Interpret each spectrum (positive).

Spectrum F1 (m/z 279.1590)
279.1580 338 precursor
274.9186 74
261.1487 159 C16H21O3+ (H2O lost)
261.1132 81
256.9084 192
251.0798 123
243.1380 143 C16H19O2+ (2 H2O lost)
233.0694 478
219.1383 53 C14H19O2+ (C2H4O2 lost)
185.0735 59
179.1062 61 C11H15O2+
149.0233 999 C8H5O3+
126.0548 214
98.0602 141
Interpretation: Ion C16H23O4+, likely [M+H]+ of C16H22O4; structure open. Likely class: Benzene and substituted derivatives. Energy setting: 15.
Candidates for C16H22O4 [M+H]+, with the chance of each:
  Dibutyl phthalate, CCCCOC(=O)c1ccccc1C(=O)OCCCC, p=0.24
  Diisobutyl phthalate, CC(C)COC(=O)c1ccccc1C(=O)OCC(C)C, p=0.05
  Octyl hydrogen phthalate, CCCCCCCCOC(=O)c1ccccc1C(=O)O, p=0.05
  none of these, p=0.66

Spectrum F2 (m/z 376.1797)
376.1807 999 precursor
358.1685 196 C17H28NO5S+ (H2O lost)
353.0230 60
341.1434 57
341.1238 77
271.1366 52 C14H23O3S+
269.1209 67 C14H21O3S+
237.1491 86 C14H21O3+
219.1383 128 C14H19O2+
193.1227 46 C12H17O2+
183.1019 56 C10H15O3+
165.0914 491 C10H13O2+
159.1176 41 C12H15+
135.1172 52 C10H15+
Interpretation: Tentative composition C17H30NO6S+. This scan alone may not settle the call. Energy setting: 15.

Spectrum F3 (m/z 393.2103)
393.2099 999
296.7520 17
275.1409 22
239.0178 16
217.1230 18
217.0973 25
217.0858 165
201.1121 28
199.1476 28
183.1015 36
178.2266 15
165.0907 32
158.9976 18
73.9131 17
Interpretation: Ion formula C16H34NaO9+; adduct and structure open. This ion alone may not settle the call. Energy setting: 15.

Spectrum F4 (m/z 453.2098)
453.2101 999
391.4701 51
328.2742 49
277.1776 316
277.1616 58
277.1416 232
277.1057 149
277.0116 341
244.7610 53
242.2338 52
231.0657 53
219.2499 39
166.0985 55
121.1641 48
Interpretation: Tentative composition C18H38KO10+. This ion alone may not settle the call. Energy setting: 15.

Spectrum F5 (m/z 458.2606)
458.2596 999 precursor
441.2336 768 C19H37O11+ (NH3 lost)
423.1662 76
418.0868 72
417.0854 452
413.0769 67
389.0903 113
282.1492 196
235.1177 105 C10H19O6+
191.0915 82 C8H15O5+
189.1119 233 C9H17O4+
145.0860 507 C7H13O3+
103.0755 82 C5H11O2+
103.0392 273 C4H7O3+
Interpretation: Ion C19H40NO11+, likely [M+NH4]+ of C19H36O11; structure open. Likely class: Carboxylic acids and derivatives. This scan alone may not settle the call. Energy setting: 15.
Candidates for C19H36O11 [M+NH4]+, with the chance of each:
  CCOC(=O)CCOCCOCCOCCOCCOCCOCCOCC(=O)O, p=0.41
  none of these, p=0.59

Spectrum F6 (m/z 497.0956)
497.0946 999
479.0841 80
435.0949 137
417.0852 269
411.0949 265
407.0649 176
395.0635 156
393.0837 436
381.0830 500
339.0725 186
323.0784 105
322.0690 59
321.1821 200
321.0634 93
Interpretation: Mass differences fit H2O to 479.0841, C3H2O3 to 411.0949, C6H8O6 to 321.0634. No confident formula. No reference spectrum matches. Energy setting: 15.

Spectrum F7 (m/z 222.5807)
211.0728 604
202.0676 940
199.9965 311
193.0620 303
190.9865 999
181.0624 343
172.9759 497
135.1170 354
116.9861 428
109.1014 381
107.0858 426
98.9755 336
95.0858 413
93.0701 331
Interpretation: No confident formula. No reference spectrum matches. Energy setting: 20.

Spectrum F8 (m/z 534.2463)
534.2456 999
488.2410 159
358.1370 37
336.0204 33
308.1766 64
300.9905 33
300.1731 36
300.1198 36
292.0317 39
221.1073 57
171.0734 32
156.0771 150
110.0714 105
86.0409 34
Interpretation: Mass differences fit CH2O2 to 488.2410. Small ions: 156.0771 C6H10N3O2+, 110.0714 C5H8N3+. Ranked ion formulas (unconfirmed): C26H36N3O9+, score 0.10. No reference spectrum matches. Energy setting: 25.

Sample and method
Organism listed for the study: Homo sapiens
Data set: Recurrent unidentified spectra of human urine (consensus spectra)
